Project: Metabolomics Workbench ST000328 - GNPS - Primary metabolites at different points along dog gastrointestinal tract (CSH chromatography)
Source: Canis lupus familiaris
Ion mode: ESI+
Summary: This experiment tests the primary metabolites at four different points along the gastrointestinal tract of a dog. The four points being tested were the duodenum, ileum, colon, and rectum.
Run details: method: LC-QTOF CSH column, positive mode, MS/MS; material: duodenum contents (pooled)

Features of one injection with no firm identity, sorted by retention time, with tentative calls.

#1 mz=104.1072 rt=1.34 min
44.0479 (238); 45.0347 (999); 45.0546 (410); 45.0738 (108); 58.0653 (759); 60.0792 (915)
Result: Tentative composition C5H14NO+. Possibly formed in the source.

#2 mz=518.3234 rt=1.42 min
57.0682 (287); 86.0979 (59); 146.9817 (999) "C2H5NaO4P+"; 147.0450 (50) "C9H7O2+"; 147.0951 (37); 239.2437 (58); 292.6836 (37); 313.2737 (478) "C19H37O3+"; 459.2497 (256) "C21H41NaO7P+ loss of C3H9N"
Result: Tentatively the lipid LPC 16:0 (C24H50NO7P, [M+Na]+). (p = 0.61)

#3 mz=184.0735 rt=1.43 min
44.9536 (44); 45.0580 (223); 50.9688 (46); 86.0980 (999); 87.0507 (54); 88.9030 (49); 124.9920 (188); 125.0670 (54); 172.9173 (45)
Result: Composition C5H15NO4P+; not identified further. A better scan would help confirm this. Much of the strong signal is not assigned to this ion.

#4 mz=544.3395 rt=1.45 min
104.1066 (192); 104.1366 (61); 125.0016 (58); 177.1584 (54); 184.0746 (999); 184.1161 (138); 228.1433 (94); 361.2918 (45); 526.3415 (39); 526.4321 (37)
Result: Tentative composition C26H52NNaO7P+. A better scan would help confirm this.

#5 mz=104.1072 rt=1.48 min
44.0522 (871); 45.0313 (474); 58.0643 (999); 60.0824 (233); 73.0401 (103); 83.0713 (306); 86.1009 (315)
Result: Composition C5H14NO+; not identified further. A better scan would help confirm this. Much of the strong signal is not assigned to this ion.

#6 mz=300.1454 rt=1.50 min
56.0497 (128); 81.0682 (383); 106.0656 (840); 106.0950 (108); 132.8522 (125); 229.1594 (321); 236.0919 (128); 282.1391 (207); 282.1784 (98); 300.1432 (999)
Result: Fragments with one fitting formula: 106.0656 C7H8N+, 56.0497 C3H6N+.

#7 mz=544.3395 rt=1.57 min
86.0968 (434) "C5H12N+"; 104.1059 (45); 129.0844 (56); 146.9821 (999) "C2H5NaO4P+"; 184.0740 (247); 184.1436 (43); 339.2949 (404); 361.2545 (50); 485.2643 (536) "C23H43NaO7P+ loss of C3H9N"; 544.3345 (153) "C26H52NNaO7P+ (precursor)"
Result: Probably LPC 18:1, C26H52NO7P, as [M+Na]+. (p = 0.79)

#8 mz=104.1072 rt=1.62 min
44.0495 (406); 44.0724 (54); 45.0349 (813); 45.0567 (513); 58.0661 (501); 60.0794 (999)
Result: Composition C5H14NO+; not identified further. A better scan would help confirm this.

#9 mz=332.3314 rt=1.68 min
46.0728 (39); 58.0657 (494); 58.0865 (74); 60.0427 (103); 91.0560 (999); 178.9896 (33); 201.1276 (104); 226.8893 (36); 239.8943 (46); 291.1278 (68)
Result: Tentatively Benzyl-dimethyl-tetradecylammonium, CCCCCCCCCCCCCC[N+](C)(C)Cc1ccccc1 or a related isomer (C23H42N, [M]+). Much of the strong signal is not assigned to this ion.

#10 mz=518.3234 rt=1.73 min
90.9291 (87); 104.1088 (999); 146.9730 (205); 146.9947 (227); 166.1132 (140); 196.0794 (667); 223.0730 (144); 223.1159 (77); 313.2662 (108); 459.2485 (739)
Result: Tentative composition C24H50NNaO7P+. Much of the strong signal is not assigned to this ion.

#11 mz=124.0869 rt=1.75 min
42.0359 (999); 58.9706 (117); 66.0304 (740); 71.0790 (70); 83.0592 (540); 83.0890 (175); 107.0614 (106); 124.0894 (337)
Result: Composition C6H10N3+; not identified further. A better scan would help confirm this. Much of the strong signal is not assigned to this ion.

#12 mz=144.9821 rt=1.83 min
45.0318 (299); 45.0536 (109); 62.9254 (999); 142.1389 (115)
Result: Tentative composition C2H7ClO3P+. Much of the strong signal is not assigned to this ion.

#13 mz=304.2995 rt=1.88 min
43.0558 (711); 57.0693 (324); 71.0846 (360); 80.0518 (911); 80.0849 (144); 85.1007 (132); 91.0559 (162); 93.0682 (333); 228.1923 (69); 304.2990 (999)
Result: Composition C21H38N+; not identified further. Much of the strong signal is not assigned to this ion.

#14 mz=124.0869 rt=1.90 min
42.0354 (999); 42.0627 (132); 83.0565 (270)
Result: Tentative composition C6H10N3+. A better scan would help confirm this. Much of the strong signal is not assigned to this ion.

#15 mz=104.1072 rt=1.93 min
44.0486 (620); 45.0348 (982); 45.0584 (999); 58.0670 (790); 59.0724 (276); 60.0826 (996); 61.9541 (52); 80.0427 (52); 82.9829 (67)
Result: Composition C5H14NO+; not identified further. A better scan would help confirm this.
